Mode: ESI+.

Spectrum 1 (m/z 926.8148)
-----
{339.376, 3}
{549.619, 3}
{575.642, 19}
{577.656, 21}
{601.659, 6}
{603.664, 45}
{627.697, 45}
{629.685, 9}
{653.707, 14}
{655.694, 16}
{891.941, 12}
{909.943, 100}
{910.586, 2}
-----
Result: Best ion formula, uncertain: C59H108NO6+. This scan alone may not settle the call. Retention time: 28.0 min.

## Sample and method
Source: Homo sapiens
Acquired on: LTQ Orbitrap Velos
Extract: chloroform/methanol lipid phase (MPLEx)
Time: 24 h
Method: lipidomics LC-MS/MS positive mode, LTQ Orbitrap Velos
Treatment: mock infection (no virus)
Material: hepatocarcinoma cell line cells
Data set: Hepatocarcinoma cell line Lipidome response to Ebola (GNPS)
Tags: omics, lipidomics, Ebola
